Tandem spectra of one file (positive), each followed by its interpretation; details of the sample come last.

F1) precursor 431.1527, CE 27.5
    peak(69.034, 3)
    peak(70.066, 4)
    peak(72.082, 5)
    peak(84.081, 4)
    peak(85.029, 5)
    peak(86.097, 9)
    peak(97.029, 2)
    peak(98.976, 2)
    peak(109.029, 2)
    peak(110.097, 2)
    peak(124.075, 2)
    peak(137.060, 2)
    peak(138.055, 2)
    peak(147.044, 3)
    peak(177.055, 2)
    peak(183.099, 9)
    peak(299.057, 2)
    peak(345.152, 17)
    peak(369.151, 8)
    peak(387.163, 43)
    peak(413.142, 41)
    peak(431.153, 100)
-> Formula candidates: C25H24N2O3P+ (61% of fragment height). Neutral losses: H2O to 413.142, CO2 to 387.163, C3H2O3 to 345.152. Low-mass fragments fit 97.029 C5H5O2+.

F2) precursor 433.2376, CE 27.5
    peak(81.070, 9) [C6H9+]
    peak(91.055, 55) [C7H7+]
    peak(105.070, 12) [C8H9+]
    peak(157.102, 9) [C12H13+]
    peak(221.096, 8) [C16H13O+]
    peak(249.091, 8) [C17H13O2+]
    peak(271.060, 8)
    peak(279.102, 32) [C18H15O3+]
    peak(283.060, 46)
    peak(284.067, 7)
    peak(295.060, 8)
    peak(309.076, 9)
    peak(313.070, 33)
    peak(323.092, 9)
    peak(327.138, 39)
    peak(337.071, 15)
    peak(359.164, 38) [C24H23O3+ (loss of C4H10O)]
    peak(367.081, 9)
    peak(379.081, 7)
    peak(397.092, 14)
    peak(415.107, 11)
    peak(415.227, 100) [C28H31O3+ (loss of H2O)]
-> Best ion formula, uncertain: C28H33O4+. Estimated probability 0.59.

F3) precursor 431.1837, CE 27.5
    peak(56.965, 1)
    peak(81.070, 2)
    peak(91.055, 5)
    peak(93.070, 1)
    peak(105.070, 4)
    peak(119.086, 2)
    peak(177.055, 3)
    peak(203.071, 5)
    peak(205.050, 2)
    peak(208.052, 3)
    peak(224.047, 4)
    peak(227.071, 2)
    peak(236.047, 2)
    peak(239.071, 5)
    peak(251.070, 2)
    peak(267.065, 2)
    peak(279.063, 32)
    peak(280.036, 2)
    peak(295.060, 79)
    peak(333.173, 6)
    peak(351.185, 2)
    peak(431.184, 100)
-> Formula candidates: C25H28NaO5+ (86% of fragment height). Low-mass fragments fit 105.070 C8H9+.

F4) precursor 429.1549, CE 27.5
    peak(55.019, 14) [C3H3O+]
    peak(87.045, 20) [C4H7O2+]
    peak(91.055, 6) [C7H7+]
    peak(115.039, 64) [C5H7O3+]
    peak(133.029, 14) [C8H5O2+]
    peak(151.039, 7) [C8H7O3+]
    peak(161.023, 13) [C9H5O3+]
    peak(161.060, 10) [C10H9O2+]
    peak(165.055, 15) [C9H9O3+]
    peak(177.055, 9) [C10H9O3+]
    peak(179.034, 35) [C9H7O4+]
    peak(189.019, 10)
    peak(193.050, 6) [C10H9O4+]
    peak(203.070, 100) [C12H11O3+]
    peak(221.044, 16) [C11H9O5+]
    peak(283.097, 32) [C17H15O4+]
    peak(323.091, 6) [C19H15O5+]
    peak(337.107, 15) [C20H17O5+ (loss of C3H8O3)]
    peak(365.103, 16) [C21H17O6+ (loss of C2H8O2)]
    peak(369.133, 5) [C21H21O6+ (loss of C2H4O2)]
    peak(379.120, 7)
    peak(397.129, 13) [C22H21O7+ (loss of CH4O)]
-> Best ion formula, uncertain: C23H25O8+. Estimated probability 0.82.

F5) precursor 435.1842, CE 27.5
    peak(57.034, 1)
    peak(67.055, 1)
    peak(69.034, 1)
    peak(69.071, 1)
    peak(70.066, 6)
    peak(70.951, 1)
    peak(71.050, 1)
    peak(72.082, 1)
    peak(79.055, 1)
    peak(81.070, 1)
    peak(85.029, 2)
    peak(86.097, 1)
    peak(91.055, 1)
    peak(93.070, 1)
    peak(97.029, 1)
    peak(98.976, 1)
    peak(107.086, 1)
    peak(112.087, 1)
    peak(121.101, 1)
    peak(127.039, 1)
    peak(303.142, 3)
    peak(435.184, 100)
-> Neutral losses: C5H8O4 to 303.142. Low-mass fragments fit 127.039 C6H7O3+, 121.101 C9H13+, 112.087 C5H10N3+, 107.086 C8H11+, 97.029 C5H5O2+, 93.070 C7H9+, 91.055 C7H7+, 86.097 C5H12N+, 85.029 C4H5O2+, 81.070 C6H9+, 79.055 C6H7+. Possible markers: 91.055 (benzyl or tropylium), 86.097 (leucine or isoleucine immonium).

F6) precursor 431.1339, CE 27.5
    peak(55.019, 21) [C3H3O+]
    peak(61.029, 3)
    peak(79.055, 2)
    peak(81.070, 2)
    peak(95.050, 3)
    peak(97.065, 6) [C6H9O+]
    peak(99.045, 4) [C5H7O2+]
    peak(109.029, 2)
    peak(119.086, 2)
    peak(123.045, 2)
    peak(125.024, 4)
    peak(127.039, 2)
    peak(133.028, 2)
    peak(147.081, 2)
    peak(151.039, 11) [C8H7O3+]
    peak(161.024, 6) [C9H5O3+]
    peak(179.034, 14) [C9H7O4+]
    peak(185.060, 2)
    peak(203.070, 100) [C12H11O3+]
    peak(204.074, 2)
    peak(211.060, 17) [C10H11O5+]
    peak(229.071, 12) [C10H13O6+]
-> Best ion formula, uncertain: C22H23O9+. Estimated probability 0.71.

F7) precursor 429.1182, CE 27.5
    peak(67.055, 6) [C5H7+]
    peak(79.055, 5) [C6H7+]
    peak(81.071, 6) [C6H9+]
    peak(91.055, 6) [C7H7+]
    peak(93.070, 4) [C7H9+]
    peak(107.050, 4) [C7H7O+]
    peak(109.065, 6) [C7H9O+]
    peak(113.000, 24)
    peak(137.060, 5) [C8H9O2+]
    peak(151.075, 5) [C9H11O2+]
    peak(161.023, 7) [C9H5O3+]
    peak(163.039, 4) [C9H7O3+]
    peak(167.034, 5) [C8H7O4+]
    peak(169.026, 21)
    peak(195.029, 10) [C9H7O5+]
    peak(203.071, 100) [C12H11O3+]
    peak(227.107, 7) [C15H15O2+]
    peak(243.102, 60) [C15H15O3+]
    peak(261.222, 5)
    peak(365.102, 7) [C21H17O6+ (loss of CH2O2 + H2O)]
    peak(385.128, 5) [C21H21O7+ (loss of CO2)]
    peak(397.128, 10)
-> Best ion formula, uncertain: C22H21O9+. Estimated probability 0.61.

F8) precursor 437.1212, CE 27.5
    peak(67.055, 5) [C5H7+]
    peak(69.071, 4) [C5H9+]
    peak(81.071, 8) [C6H9+]
    peak(91.055, 8) [C7H7+]
    peak(93.071, 5) [C7H9+]
    peak(95.086, 8) [C7H11+]
    peak(105.070, 6) [C8H9+]
    peak(107.050, 4) [C7H7O+]
    peak(107.086, 6) [C8H11+]
    peak(109.102, 9) [C8H13+]
    peak(117.070, 4) [C9H9+]
    peak(119.086, 6) [C9H11+]
    peak(121.102, 4) [C9H13+]
    peak(133.101, 4) [C10H13+]
    peak(135.044, 7) [C8H7O2+]
    peak(145.101, 4) [C11H13+]
    peak(151.039, 8) [C8H7O3+]
    peak(163.039, 6) [C9H7O3+]
    peak(203.071, 4) [C12H11O3+]
    peak(245.082, 4) [C14H13O4+]
    peak(419.111, 6) [C22H20NaO7+ (loss of H2O)]
    peak(437.122, 100) [precursor]
-> Best ion formula, uncertain: C22H22NaO8+. Estimated probability 0.57.

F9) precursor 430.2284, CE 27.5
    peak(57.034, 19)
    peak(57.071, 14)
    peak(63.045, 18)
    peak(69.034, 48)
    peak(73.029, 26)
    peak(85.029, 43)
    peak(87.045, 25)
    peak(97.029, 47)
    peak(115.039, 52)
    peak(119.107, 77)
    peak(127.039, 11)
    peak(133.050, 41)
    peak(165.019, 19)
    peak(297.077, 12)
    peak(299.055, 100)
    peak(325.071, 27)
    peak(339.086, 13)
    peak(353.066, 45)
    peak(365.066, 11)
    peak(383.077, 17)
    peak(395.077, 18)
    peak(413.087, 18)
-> Low-mass fragments fit 133.050 C5H9O4+, 127.039 C6H7O3+, 119.107 C6H15O2+, 115.039 C5H7O3+.

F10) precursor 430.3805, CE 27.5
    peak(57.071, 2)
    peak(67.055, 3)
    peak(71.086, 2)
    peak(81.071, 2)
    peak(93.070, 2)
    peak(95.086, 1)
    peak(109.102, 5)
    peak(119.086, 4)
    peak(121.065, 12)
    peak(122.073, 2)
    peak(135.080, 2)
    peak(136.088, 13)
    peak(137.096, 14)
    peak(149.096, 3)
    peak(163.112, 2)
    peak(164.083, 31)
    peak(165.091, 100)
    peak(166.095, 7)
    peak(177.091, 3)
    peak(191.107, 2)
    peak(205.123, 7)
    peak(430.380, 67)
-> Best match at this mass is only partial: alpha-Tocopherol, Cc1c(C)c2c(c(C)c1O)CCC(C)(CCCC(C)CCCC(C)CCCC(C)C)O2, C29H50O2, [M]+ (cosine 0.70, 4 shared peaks). Low-mass fragments fit 165.091 C10H13O2+, 137.096 C9H13O+, 121.065 C8H9O+, 109.102 C8H13+.

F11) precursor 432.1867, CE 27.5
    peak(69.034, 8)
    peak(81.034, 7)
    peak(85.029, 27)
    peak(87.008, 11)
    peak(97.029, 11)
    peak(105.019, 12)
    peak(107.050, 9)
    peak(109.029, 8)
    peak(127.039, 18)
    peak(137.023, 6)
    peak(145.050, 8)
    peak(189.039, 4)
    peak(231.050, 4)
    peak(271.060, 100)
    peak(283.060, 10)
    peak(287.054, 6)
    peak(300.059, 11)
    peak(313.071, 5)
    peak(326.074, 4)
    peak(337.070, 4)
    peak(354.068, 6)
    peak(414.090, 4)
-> Ion C19H30NO10+, likely [M+NH4]+ of C19H26O10; structure open. Much of the strong signal is not assigned to this ion.

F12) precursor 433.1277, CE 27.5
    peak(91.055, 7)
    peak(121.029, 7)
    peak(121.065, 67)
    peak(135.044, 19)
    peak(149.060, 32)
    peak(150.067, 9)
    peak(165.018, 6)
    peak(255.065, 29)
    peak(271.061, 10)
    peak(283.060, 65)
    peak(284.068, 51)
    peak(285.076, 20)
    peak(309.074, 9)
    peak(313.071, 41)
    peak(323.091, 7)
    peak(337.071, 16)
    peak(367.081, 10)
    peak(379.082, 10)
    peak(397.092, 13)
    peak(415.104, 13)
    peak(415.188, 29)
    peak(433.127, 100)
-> Formula candidates: C25H21O7+ (80% of fragment height); C17H25N2O9S+ (80% of fragment height); C20H22ClN4O5+ (79% of fragment height). Low-mass fragments fit 165.018 C8H5O4+, 121.065 C8H9O+.

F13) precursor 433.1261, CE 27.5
    peak(67.055, 2) [C5H7+]
    peak(79.055, 2) [C6H7+]
    peak(81.071, 3) [C6H9+]
    peak(93.070, 2) [C7H9+]
    peak(165.019, 3) [C8H5O4+]
    peak(251.068, 6) [C14H12NaO3+]
    peak(255.066, 2) [C15H11O4+]
    peak(271.060, 3) [C15H11O5+]
    peak(283.060, 16) [C16H11O5+]
    peak(284.068, 3) [C16H12O5+•]
    peak(295.061, 3) [C17H11O5+]
    peak(309.076, 3) [C18H13O5+]
    peak(313.070, 14) [C17H13O6+]
    peak(323.090, 3) [C17H16NaO5+]
    peak(337.070, 7)
    peak(341.210, 3)
    peak(367.081, 4) [C20H15O7+ (loss of C3H7Na)]
    peak(379.082, 3)
    peak(397.093, 5)
    peak(401.100, 7) [C22H18NaO6+ (loss of CH4O)]
    peak(415.103, 3)
    peak(433.126, 100) [precursor]
-> Ion C23H22NaO7+, likely [M+Na]+ of C23H22O7; structure open. Estimated probability 0.74.

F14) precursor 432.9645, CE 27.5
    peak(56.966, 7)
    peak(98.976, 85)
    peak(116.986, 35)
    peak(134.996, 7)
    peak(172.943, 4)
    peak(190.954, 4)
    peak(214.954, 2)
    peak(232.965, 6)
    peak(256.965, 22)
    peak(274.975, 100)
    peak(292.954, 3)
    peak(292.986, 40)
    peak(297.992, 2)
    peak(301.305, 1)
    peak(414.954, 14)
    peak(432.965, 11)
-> Reads as inorganic or metal-containing ion. Estimated probability 0.80.

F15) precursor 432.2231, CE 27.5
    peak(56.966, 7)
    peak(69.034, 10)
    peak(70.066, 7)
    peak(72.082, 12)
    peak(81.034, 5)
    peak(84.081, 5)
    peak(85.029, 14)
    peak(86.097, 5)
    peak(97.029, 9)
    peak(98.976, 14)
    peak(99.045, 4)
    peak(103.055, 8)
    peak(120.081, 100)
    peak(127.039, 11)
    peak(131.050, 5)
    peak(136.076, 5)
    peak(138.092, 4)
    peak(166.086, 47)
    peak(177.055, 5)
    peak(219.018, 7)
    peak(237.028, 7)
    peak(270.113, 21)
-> Low-mass fragments fit 166.086 C9H12NO2+, 127.039 C6H7O3+, 120.081 C8H10N+, 103.055 C8H7+, 97.029 C5H5O2+. Possible markers: 120.081 (phenylalanine immonium).

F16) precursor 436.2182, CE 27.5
    peak(57.034, 14) [C3H5O+]
    peak(69.034, 21) [C4H5O+]
    peak(73.029, 20) [C3H5O2+]
    peak(81.034, 18) [C5H5O+]
    peak(81.071, 50) [C6H9+]
    peak(85.029, 66) [C4H5O2+]
    peak(85.066, 8) [C5H9O+]
    peak(87.008, 34) [C3H3O3+]
    peak(93.071, 12) [C7H9+]
    peak(95.086, 13) [C7H11+]
    peak(97.029, 43) [C5H5O2+]
    peak(99.045, 12) [C5H7O2+]
    peak(105.019, 58) [C3H5O4+]
    peak(107.086, 11) [C8H11+]
    peak(109.029, 21) [C6H5O2+]
    peak(127.039, 50) [C6H7O3+]
    peak(135.117, 17) [C10H15+]
    peak(137.132, 24) [C10H17+]
    peak(145.050, 28) [C6H9O4+]
    peak(231.050, 15) [C9H11O7+]
    peak(303.051, 32)
    peak(304.053, 100)
-> Ion C19H34NO10+, likely [M+NH4]+ of C19H30O10; structure open. Estimated probability 0.98.

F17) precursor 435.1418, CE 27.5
    peak(67.055, 1) [C5H7+]
    peak(69.070, 1) [C5H9+]
    peak(79.055, 1) [C6H7+]
    peak(81.071, 3) [C6H9+]
    peak(91.055, 2) [C7H7+]
    peak(93.071, 2) [C7H9+]
    peak(95.086, 1) [C7H11+]
    peak(105.070, 2) [C8H9+]
    peak(107.086, 1) [C8H11+]
    peak(109.102, 1) [C8H13+]
    peak(119.086, 2) [C9H11+]
    peak(133.102, 1) [C10H13+]
    peak(145.101, 1) [C11H13+]
    peak(147.118, 1) [C11H15+]
    peak(159.117, 2) [C12H15+]
    peak(161.132, 1) [C12H17+]
    peak(171.117, 1) [C13H15+]
    peak(321.196, 1)
    peak(323.053, 1) [C16H12NaO6+]
    peak(417.130, 8) [C23H22NaO6+ (loss of H2O)]
    peak(435.142, 100) [precursor]
-> Best ion formula, uncertain: C23H24NaO7+. Estimated probability 0.72.

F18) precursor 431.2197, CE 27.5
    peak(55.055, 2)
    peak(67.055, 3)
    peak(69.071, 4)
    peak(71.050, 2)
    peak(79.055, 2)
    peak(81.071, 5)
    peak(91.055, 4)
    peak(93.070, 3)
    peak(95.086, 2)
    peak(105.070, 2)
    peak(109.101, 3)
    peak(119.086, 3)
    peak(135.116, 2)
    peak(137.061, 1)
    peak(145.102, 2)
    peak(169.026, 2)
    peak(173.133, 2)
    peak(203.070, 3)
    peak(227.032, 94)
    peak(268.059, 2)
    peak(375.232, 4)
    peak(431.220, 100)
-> Formula candidates: C21H36O7P+ (60% of fragment height); C26H32NaO4+ (65% of fragment height). Top candidate: [M+H]+ of C21H35O7P. Under C21H36O7P+: main product ions: 227.032 C6H12O7P+, 91.055 C7H7+, 81.071 C6H9+, 69.071 C5H9+.

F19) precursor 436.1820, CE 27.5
    peak(55.055, 1)
    peak(57.034, 1)
    peak(69.034, 2)
    peak(72.082, 1)
    peak(79.055, 3)
    peak(80.050, 1)
    peak(81.034, 2)
    peak(81.058, 3)
    peak(81.071, 3)
    peak(85.029, 4)
    peak(96.081, 13) [C6H10N+]
    peak(97.029, 2)
    peak(106.066, 2)
    peak(124.076, 100) [C7H10NO+]
    peak(125.060, 1)
    peak(125.079, 1)
    peak(126.092, 2)
    peak(127.039, 2)
    peak(130.086, 1)
    peak(142.086, 1)
    peak(256.119, 2)
    peak(436.183, 1) [precursor]
-> Best ion formula, uncertain: C18H30NO11+. Estimated probability 0.89.

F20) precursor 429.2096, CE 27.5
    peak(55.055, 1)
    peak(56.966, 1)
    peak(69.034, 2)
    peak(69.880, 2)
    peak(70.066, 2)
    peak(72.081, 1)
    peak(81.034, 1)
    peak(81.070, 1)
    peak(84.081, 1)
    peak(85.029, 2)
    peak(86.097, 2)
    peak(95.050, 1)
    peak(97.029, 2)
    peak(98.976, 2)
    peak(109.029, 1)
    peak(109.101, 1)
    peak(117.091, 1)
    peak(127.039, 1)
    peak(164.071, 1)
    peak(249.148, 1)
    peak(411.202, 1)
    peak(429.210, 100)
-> Low-mass fragments fit 127.039 C6H7O3+, 117.091 C6H13O2+, 109.101 C8H13+, 109.029 C6H5O2+, 97.029 C5H5O2+, 86.097 C5H12N+, 84.081 C5H10N+. Possible markers: 86.097 (leucine or isoleucine immonium), 84.081 (lysine or pipecolate immonium).

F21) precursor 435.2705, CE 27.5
    peak(72.081, 1)
    peak(98.097, 3)
    peak(102.092, 2)
    peak(113.060, 1)
    peak(158.118, 8) [C8H16NO2+]
    peak(174.113, 1)
    peak(200.128, 3)
    peak(218.139, 100) [C10H20NO4+]
    peak(219.141, 1)
    peak(435.276, 2) [precursor]
-> Best ion formula, uncertain: C20H39N2O8+. Estimated probability 0.51.

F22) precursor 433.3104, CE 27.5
    peak(55.055, 38) [C4H7+]
    peak(59.050, 63) [C3H7O+]
    peak(67.055, 21) [C5H7+]
    peak(81.071, 24) [C6H9+]
    peak(85.066, 100) [C5H9O+]
    peak(91.055, 44) [C7H7+]
    peak(93.071, 28) [C7H9+]
    peak(95.086, 29) [C7H11+]
    peak(105.070, 39) [C8H9+]
    peak(107.086, 23) [C8H11+]
    peak(109.101, 24) [C8H13+]
    peak(119.086, 68) [C9H11+]
    peak(121.101, 23) [C9H13+]
    peak(125.096, 25) [C8H13O+]
    peak(131.086, 28) [C10H11+]
    peak(133.101, 24) [C10H13+]
    peak(137.096, 21) [C9H13O+]
    peak(143.086, 26) [C11H11+]
    peak(145.101, 35) [C11H13+]
    peak(151.112, 31) [C10H15O+]
    peak(157.101, 28) [C12H13+]
    peak(171.117, 22) [C13H15+]
-> Best ion formula, uncertain: C30H41O2+. Estimated probability 0.81.
Chance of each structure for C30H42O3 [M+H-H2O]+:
6% CC(C=CC=C(C)C=CC1=C(C)CC(O)CC1(C)C)=CC=CC=C(C)C=CC(=O)C(C)(C)O
5% CC(C=CC=C(C)C=CC12OC1(C)CC(O)CC2(C)C)=CC=CC=C(C)C=CC=C(C)CO (in silico)
89% not listed

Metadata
Species named by the depositors: Amorpha fruticosa
MS platform: Q Exactive
Dataset: Reference metabolome of Amorpha fruticosa, several tissues, redundant spectra removed
